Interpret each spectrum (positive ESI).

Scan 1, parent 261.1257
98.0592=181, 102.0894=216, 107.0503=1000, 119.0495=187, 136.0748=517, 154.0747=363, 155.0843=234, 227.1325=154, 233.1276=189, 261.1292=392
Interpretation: Tentatively cyclo(tyrosyl-prolyl), O=C1NC(Cc2ccc(O)cc2)C(=O)N2CCCC12 or a related isomer (C14H16N2O3, [M+H]+). Retention 42 s.
Ranked candidates for C14H16N2O3 [M+H]+: cyclo(tyrosyl-prolyl), O=C1NC(Cc2ccc(O)cc2)C(=O)N2CCCC12, p=0.56 | other, p=0.44
Annotated peaks: 233.1276 C13H17N2O2+ loss of CO | 155.0843 C12H11+ loss of C2H6N2O3 | 136.0748 C8H10NO+ loss of C6H7NO2 | 119.0495 C8H7O+ loss of C6H10N2O2 | 107.0503 C7H7O+ loss of C7H10N2O2 | 102.0894 C5H12NO+ loss of C9H5NO2 | 98.0592 C5H8NO+ loss of C9H9NO2

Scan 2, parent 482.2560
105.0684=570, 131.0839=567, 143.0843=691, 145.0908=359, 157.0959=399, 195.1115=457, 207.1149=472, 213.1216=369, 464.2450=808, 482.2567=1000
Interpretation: Best ion formula, uncertain: C28H36NO6+. Retention 177 s.
Annotated peaks: 482.2567 C28H36NO6+ (precursor) | 464.2450 C28H34NO5+ loss of H2O | 207.1149 C16H15+ | 143.0843 C11H11+ | 131.0839 C10H11+ | 105.0684 C8H9+

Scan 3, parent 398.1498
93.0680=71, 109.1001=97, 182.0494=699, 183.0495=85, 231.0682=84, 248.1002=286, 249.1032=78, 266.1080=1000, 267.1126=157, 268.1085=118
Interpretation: C16H24N5O5S+; most likely C16H23N5O5S as [M+H]+. No structure assigned. Retention 130 s.
Ranked candidates for C16H23N5O5S [M+H]+: 2-Methylthioribosyl-trans-zeatin, CSc1nc(NCC=C(C)CO)c2ncn(C3OC(CO)C(O)C3O)c2n1, p=0.39 | CSc1nc(NC(O)C=C(C)C)c2ncn(C3OC(CO)C(O)C3O)c2n1, p=0.10 | C=C(C)CC(O)Nc1nc(SC)nc2c1ncn2C1OC(CO)C(O)C1O, p=0.04 | CSc1nc(NC=CCCCO)c2ncn(C3OC(CO)C(O)C3O)c2n1, p=0.03 | other, p=0.44
Annotated peaks: 266.1080 C11H16N5OS+ loss of C5H8O4 | 109.1001 C8H13+ | 93.0680 C7H9+

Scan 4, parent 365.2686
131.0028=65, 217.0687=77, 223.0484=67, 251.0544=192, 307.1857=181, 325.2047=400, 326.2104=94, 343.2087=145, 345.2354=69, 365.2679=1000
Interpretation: Best ion formula, uncertain: C20H38NaO4+. Another ion of the same compound would help confirm this. Retention 307 s.

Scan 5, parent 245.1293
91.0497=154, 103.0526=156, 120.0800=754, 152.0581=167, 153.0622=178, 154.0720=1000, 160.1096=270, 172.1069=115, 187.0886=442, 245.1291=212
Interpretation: Tentatively cyclo(L-Phe-D-Pro), O=C1NC(Cc2ccccc2)C(=O)N2CCCC12 or a related isomer (C14H16N2O2, [M+H]+). Class: Carboxylic acids and derivatives. Retention 108 s.
Ranked candidates for C14H16N2O2 [M+H]+: cyclo(L-Phe-D-Pro), O=C1NC(Cc2ccccc2)C(=O)N2CCCC12, p=0.56 | other, p=0.44
Annotated peaks: 187.0886 C11H11N2O+ loss of C3H6O | 120.0800 C8H10N+ loss of C6H7NO2 | 103.0526 C8H7+ loss of C6H10N2O2 | 91.0497 C2H7N2O2+ loss of C12H10

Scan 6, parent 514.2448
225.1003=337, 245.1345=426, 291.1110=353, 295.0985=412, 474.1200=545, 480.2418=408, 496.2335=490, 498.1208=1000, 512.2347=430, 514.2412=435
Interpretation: Losses from the precursor: H2O to 496.2335. Retention 157 s.

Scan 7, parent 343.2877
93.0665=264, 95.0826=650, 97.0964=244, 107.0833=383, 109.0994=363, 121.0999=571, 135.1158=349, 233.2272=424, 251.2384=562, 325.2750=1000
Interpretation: C20H39O4+; most likely C20H38O4 as [M+H]+. No structure assigned. Retention 304 s.
Annotated peaks: 325.2750 C20H37O3+ loss of H2O | 251.2384 C17H31O+ loss of C3H8O3 | 233.2272 C17H29+ loss of C3H10O4 | 135.1158 C10H15+ | 121.0999 C9H13+ | 109.0994 C8H13+

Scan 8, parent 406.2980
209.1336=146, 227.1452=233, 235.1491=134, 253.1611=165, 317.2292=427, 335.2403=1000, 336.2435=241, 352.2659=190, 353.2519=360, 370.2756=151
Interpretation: C24H40NO4+; most likely C24H39NO4 as [M+H]+. No structure assigned. Class: Steroids and steroid derivatives. Retention 168 s.
Ranked candidates for C24H39NO4 [M+H]+: CC(CCC(N)=O)C1CCC2C3C(=O)CC4CC(O)CCC4(C)C3CC(O)C12C (in silico), p=0.15 | other, p=0.85
Annotated peaks: 370.2756 C24H36NO2+ loss of 2 H2O | 352.2659 C24H34NO+ loss of 3 H2O | 335.2403 C24H31O+ loss of H9NO3 | 317.2292 C24H29+ loss of H11NO4 | 209.1336 C16H17+ loss of C8H23NO4

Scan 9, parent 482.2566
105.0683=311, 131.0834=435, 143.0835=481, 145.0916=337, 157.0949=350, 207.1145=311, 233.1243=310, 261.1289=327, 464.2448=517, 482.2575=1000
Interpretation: Best ion formula, uncertain: C28H36NO6+. Retention 184 s.
Annotated peaks: 482.2575 C28H36NO6+ (precursor) | 464.2448 C28H34NO5+ loss of H2O | 261.1289 C19H17O+ | 207.1145 C16H15+ | 105.0683 C8H9+

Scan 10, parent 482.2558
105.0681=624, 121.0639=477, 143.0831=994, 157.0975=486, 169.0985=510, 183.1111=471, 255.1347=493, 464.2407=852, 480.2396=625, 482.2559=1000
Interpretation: Best ion formula, uncertain: C28H36NO6+. This scan alone may not settle the call. Retention 174 s.
Annotated peaks: 482.2559 C28H36NO6+ (precursor) | 464.2407 C28H34NO5+ loss of H2O | 121.0639 C8H9O+ | 105.0681 C8H9+

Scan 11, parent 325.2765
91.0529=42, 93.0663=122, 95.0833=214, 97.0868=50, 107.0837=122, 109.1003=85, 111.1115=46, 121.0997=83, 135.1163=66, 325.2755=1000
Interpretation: Best ion formula, uncertain: C20H37O3+. Retention 308 s.

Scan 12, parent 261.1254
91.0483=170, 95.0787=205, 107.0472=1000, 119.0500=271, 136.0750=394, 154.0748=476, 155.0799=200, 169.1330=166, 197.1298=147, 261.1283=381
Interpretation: Tentatively cyclo(tyrosyl-prolyl), O=C1NC(Cc2ccc(O)cc2)C(=O)N2CCCC12 or a related isomer (C14H16N2O3, [M+H]+). Retention 48 s.
Ranked candidates for C14H16N2O3 [M+H]+: cyclo(tyrosyl-prolyl), O=C1NC(Cc2ccc(O)cc2)C(=O)N2CCCC12, p=0.56 | other, p=0.44
Annotated peaks: 136.0750 C8H10NO+ loss of C6H7NO2 | 119.0500 C8H7O+ loss of C6H10N2O2 | 107.0472 C7H7O+ loss of C7H10N2O2 | 91.0483 C2H7N2O2+ loss of C12H10O

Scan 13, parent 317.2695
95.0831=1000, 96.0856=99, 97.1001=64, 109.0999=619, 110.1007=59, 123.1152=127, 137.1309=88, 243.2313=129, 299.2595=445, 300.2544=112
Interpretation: Ion formula C18H37O4+; adduct and structure open. Class: Glycerolipids. Retention 296 s.
Annotated peaks: 299.2595 C18H35O3+ loss of H2O | 243.2313 C15H31O2+ loss of C3H6O2 | 137.1309 C10H17+ loss of C8H20O4 | 123.1152 C9H15+ loss of C9H22O4 | 109.0999 C8H13+ | 97.1001 C7H13+

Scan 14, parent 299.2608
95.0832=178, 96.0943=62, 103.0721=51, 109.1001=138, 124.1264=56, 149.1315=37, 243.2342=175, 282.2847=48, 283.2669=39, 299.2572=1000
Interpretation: C18H35O3+; most likely C18H34O3 as [M+H]+. No structure assigned. This scan alone may not settle the call. Retention 298 s.
Annotated peaks: 299.2572 C18H35O3+ (precursor) | 243.2342 C15H31O2+ loss of C3H4O | 149.1315 C11H17+ loss of C7H18O3 | 109.1001 C8H13+ loss of C10H22O3

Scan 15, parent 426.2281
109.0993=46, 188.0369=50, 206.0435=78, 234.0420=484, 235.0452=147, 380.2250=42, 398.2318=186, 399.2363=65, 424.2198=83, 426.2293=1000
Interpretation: Best ion formula, uncertain: C25H32NO5+. Retention 269 s.
Ranked candidates for C25H31NO5 [M+H]+: Saccharoquinoline, CC1(C)CCCC2(C)C1CCC1(C)Oc3c(O)c(O)c4nc(C(=O)O)ccc4c3CC12, p=0.39 | other, p=0.61
Annotated peaks: 426.2293 C25H32NO5+ (precursor) | 398.2318 C24H32NO4+ loss of CO | 380.2250 C24H30NO3+ loss of CH2O2 | 234.0420 C11H8NO5+ loss of C14H24 | 206.0435 C10H8NO4+ | 109.0993 C8H13+

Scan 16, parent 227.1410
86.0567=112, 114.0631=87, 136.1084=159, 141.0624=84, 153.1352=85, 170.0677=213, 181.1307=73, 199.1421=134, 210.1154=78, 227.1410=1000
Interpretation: Best ion formula, uncertain: C11H19N2O3+. This scan alone may not settle the call. Retention 72 s.

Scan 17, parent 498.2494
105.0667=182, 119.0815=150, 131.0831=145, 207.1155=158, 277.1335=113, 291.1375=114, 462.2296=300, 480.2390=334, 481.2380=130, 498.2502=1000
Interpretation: Losses from the precursor: H2O to 480.2390, 2 H2O to 462.2296. Tentative formulas, best first: C26H37NNaO7+ (score 0.58, explains 96%). Top candidate: [M+Na]+ of C26H37NO7. If C26H37NNaO7+: assigned ions: 480.2390 C26H35NNaO6+, 291.1375 C18H20NaO2+. Retention 148 s.

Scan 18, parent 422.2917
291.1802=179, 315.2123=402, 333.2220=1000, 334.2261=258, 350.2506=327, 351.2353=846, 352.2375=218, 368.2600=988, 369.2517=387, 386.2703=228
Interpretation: C24H40NO5+; most likely C24H39NO5 as [M+H]+. No structure assigned. Retention 147 s.
Annotated peaks: 386.2703 C24H36NO3+ loss of 2 H2O | 368.2600 C24H34NO2+ loss of 3 H2O | 351.2353 C24H31O2+ loss of H9NO3 | 350.2506 C24H32NO+ loss of H8O4 | 333.2220 C24H29O+ loss of H11NO4

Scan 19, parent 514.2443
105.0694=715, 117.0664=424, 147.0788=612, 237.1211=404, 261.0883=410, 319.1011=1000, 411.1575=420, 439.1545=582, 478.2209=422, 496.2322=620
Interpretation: Losses from the precursor: H2O to 496.2322, 2 H2O to 478.2209. Tentative formulas, best first: C23H36N3O10+ (score 0.15, explains 100%). Retention 153 s.

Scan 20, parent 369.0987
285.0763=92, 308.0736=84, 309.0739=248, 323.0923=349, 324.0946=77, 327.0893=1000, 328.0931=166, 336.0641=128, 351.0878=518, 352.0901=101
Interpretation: C20H17O7+; most likely C20H16O7 as [M+H]+. No structure assigned. Retention 144 s.
Annotated peaks: 351.0878 C20H15O6+ loss of H2O | 327.0893 C18H15O6+ loss of C2H2O | 323.0923 C19H15O5+ loss of CH2O2 | 309.0739 C18H13O5+ loss of C2H4O2 | 285.0763 C16H13O5+ loss of C4H4O2

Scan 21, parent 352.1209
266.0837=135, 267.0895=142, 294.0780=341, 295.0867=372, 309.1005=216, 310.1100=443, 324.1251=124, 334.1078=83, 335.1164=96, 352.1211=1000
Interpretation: Best ion formula, uncertain: C20H18NO5+. Retention 132 s.
Annotated peaks: 352.1211 C20H18NO5+ (precursor) | 334.1078 C20H16NO4+ loss of H2O | 324.1251 C19H18NO4+ loss of CO | 310.1100 C18H16NO4+ loss of C2H2O | 294.0780 C17H12NO4+ loss of C3H6O | 266.0837 C16H12NO3+ loss of C4H6O2

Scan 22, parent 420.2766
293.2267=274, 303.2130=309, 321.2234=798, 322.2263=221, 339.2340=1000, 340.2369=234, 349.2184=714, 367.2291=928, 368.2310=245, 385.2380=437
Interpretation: [M+NH4]+ of C24H34O5; probably Dehydrocholic acid, CC(CCC(=O)O)C1CCC2C3C(=O)CC4CC(=O)CCC4(C)C3CC(=O)C12C or a near isomer. Retention 141 s.
Ranked candidates for C24H34O5 [M+NH4]+: Dehydrocholic acid, CC(CCC(=O)O)C1CCC2C3C(=O)CC4CC(=O)CCC4(C)C3CC(=O)C12C, p=0.35 | CC(CCC(=O)O)C1CCC2C3CC(=O)C4CC(=O)CCC4(C)C3CC(=O)C12C, p=0.17 | 3,12,15-Trioxo-5beta-cholan-24-oic Acid, CC(CCC(=O)O)C1CC(=O)C2C3CCC4CC(=O)CCC4(C)C3CC(=O)C12C, p=0.08 | CC12C(=O)CC3C(C(=O)CC4(C)CC(=O)CCC34C)C1CCC2CCCC(=O)O, p=0.04 | other, p=0.36
Annotated peaks: 385.2380 C24H33O4+ loss of H2O + NH3 | 367.2291 C24H31O3+ loss of 2 H2O + NH3 | 349.2184 C24H29O2+ loss of H9NO3 | 339.2340 C23H31O2+ loss of CH7NO3 | 321.2234 C23H29O+ loss of CH9NO4 | 293.2267 C22H29+ loss of C2H9NO5

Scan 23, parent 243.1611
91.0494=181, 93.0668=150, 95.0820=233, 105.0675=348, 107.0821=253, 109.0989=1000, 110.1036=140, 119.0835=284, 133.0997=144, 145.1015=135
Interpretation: Best ion formula, uncertain: C13H23O4+. Some main peaks are unassigned, so the spectrum may be mixed. Retention 99 s.

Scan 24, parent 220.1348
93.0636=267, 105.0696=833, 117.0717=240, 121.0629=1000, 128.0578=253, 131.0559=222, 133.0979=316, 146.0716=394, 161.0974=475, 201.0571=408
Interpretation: C13H18NO2+; most likely C13H17NO2 as [M+H]+. No structure assigned. Retention 122 s.
Ranked candidates for C13H17NO2 [M+H]+: N-(8-methoxy-1,2,3,4-tetrahydronaphthalen-2-yl)acetamide, COc1cccc2c1CC(NC(C)=O)CC2, p=0.22 | N-(5-methoxy-1,2,3,4-tetrahydronaphthalen-2-yl)acetamide, COc1cccc2c1CCC(NC(C)=O)C2, p=0.03 | other, p=0.75
Annotated peaks: 161.0974 C11H13O+ loss of C2H5NO | 121.0629 C8H9O+ loss of C5H9NO | 117.0717 C9H9+ loss of C4H9NO2 | 105.0696 C8H9+ loss of C5H9NO2

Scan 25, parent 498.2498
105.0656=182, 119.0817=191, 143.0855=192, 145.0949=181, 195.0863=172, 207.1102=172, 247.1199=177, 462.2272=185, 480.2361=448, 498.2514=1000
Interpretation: Losses from the precursor: H2O to 480.2361, 2 H2O to 462.2272. Retention 150 s.

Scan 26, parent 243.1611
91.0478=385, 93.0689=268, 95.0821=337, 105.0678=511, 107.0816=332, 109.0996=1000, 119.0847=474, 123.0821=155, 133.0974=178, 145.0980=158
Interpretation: Best ion formula, uncertain: C13H23O4+. Retention 93 s.
Annotated peaks: 123.0821 C8H11O+ loss of C5H12O3 | 119.0847 C9H11+ loss of C4H12O4 | 109.0996 C8H13+ loss of C5H10O4 | 93.0689 C7H9+ loss of C6H14O4

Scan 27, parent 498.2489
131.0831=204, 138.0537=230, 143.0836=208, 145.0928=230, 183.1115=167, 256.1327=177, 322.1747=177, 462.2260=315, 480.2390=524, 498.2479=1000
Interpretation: Losses from the precursor: H2O to 480.2390, 2 H2O to 462.2260. Retention 172 s.

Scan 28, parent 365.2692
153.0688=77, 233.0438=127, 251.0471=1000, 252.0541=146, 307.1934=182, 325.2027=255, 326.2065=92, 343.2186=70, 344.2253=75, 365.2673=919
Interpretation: Best ion formula, uncertain: C20H38NaO4+. Another ion of the same compound would help confirm this. Some main peaks are unassigned, so the spectrum may be mixed. Retention 304 s.

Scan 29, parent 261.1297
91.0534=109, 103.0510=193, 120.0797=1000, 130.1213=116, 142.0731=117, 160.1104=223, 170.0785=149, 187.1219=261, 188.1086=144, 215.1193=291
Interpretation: Tentative formulas, best first: C11H21N2O3S+ (score 0.08, explains 84%). Retention 112 s.

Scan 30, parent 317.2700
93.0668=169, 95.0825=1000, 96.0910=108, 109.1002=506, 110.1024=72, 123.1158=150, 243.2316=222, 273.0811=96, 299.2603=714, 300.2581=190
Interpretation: Ion formula C18H37O4+; adduct and structure open. Retention 293 s.
Annotated peaks: 299.2603 C18H35O3+ loss of H2O | 243.2316 C15H31O2+ loss of C3H6O2 | 123.1158 C9H15+ loss of C9H22O4 | 109.1002 C8H13+

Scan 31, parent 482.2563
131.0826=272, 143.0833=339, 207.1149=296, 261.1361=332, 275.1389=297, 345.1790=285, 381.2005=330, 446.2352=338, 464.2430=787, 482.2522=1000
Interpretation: Best ion formula, uncertain: C28H36NO6+. This scan alone may not settle the call. Retention 171 s.
Annotated peaks: 482.2522 C28H36NO6+ (precursor) | 464.2430 C28H34NO5+ loss of H2O | 446.2352 C28H32NO4+ loss of 2 H2O | 207.1149 C16H15+

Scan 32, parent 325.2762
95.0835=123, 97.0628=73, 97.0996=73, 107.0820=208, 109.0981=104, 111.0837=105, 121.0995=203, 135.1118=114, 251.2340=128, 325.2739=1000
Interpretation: Best ion formula, uncertain: C20H37O3+. Retention 301 s.

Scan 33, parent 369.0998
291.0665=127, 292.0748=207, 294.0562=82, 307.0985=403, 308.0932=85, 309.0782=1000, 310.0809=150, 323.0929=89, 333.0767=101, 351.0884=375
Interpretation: C20H17O7+; most likely C20H16O7 as [M+H]+. No structure assigned. Retention 141 s.
Annotated peaks: 351.0884 C20H15O6+ loss of H2O | 333.0767 C20H13O5+ loss of 2 H2O | 323.0929 C19H15O5+ loss of CH2O2 | 309.0782 C18H13O5+ loss of C2H4O2 | 307.0985 C19H15O4+ loss of CH2O3 | 291.0665 C18H11O4+ loss of C2H6O3

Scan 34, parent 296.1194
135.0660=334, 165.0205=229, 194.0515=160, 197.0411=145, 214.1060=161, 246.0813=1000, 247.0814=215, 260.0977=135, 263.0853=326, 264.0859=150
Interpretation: Best ion formula, uncertain: C12H18N5O2S+. Retention 103 s.
Annotated peaks: 260.0977 C12H14N5S+ loss of 2 H2O | 246.0813 C11H12N5S+ loss of CH6O2 | 135.0660 C6H7N4+ loss of C6H11NO2S

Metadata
Species: Streptomyces sp. QL37
MS platform: microTOF LC
Preparation in this study: Culture extracts diluted 1:10 and analysed by microTOF LC-MS; media controls diluted 1:10 or 1:100.
This injection: medium: R5 medium; genotype: knockout of lugOII
Dataset: Streptomyces species QL37 standards
